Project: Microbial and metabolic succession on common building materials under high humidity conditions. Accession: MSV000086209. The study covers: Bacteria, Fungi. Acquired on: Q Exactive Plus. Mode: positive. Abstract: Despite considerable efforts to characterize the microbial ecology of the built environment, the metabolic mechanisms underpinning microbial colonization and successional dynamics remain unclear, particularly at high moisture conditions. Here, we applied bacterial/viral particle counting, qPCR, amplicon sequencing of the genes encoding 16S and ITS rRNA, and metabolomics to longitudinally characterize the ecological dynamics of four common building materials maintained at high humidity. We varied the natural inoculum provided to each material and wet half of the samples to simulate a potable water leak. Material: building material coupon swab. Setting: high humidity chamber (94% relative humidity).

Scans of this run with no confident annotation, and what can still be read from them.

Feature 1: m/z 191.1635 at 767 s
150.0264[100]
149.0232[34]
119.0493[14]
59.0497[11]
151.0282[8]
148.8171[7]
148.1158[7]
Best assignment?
Best ion formula, uncertain: C10H23O3+. Much of the strong signal is not assigned to this ion.

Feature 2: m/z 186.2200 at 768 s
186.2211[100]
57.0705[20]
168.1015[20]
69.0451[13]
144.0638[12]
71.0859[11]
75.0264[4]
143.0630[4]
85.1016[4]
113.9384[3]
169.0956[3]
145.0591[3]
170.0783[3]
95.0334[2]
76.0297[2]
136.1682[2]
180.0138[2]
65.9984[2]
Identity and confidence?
Composition C12H28N+; not identified further.

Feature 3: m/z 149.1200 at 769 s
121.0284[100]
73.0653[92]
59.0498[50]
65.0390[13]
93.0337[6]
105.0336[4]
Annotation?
No confident formula. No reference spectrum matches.

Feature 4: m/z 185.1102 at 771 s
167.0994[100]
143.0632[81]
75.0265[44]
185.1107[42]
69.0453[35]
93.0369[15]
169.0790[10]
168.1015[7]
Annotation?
Neutral losses: H2O to 167.0994, C3H6 to 143.0632. Small ions: 69.0453 C3H5N2+. No confident formula. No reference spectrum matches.

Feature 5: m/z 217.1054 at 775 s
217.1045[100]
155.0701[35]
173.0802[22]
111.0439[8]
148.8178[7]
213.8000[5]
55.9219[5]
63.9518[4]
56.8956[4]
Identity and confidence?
Composition C9H14N4NaO+; not identified further. A better scan would help confirm this.

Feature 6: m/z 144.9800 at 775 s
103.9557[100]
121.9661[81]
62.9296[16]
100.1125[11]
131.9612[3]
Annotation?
Reads as inorganic or metal-containing ion.

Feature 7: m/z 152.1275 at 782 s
73.0652[100] (C4H9O+ (piece *CCOCC))
89.0599[57] (C4H9O2+ loss of C2H9NO)
135.1013[32] (C6H15O3+ loss of NH3)
117.0909[17] (C6H13O2+ loss of H2O + NH3)
59.0496[4] (C3H7O+ loss of C3H11NO2)
Annotation?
[M+NH4]+ of C6H14O3, probably 2-(2-Ethoxyethoxy)ethanol, CCOCCOCCO.
Ranked candidates for C6H14O3 [M+NH4]+: 2-(2-Ethoxyethoxy)ethanol, CCOCCOCCO, p=81% | other, p=19%

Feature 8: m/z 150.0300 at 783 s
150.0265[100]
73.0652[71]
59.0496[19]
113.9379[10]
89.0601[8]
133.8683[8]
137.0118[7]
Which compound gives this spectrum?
Small ions: 73.0652 C4H9O+, 59.0496 C3H7O+. No confident formula. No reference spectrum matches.
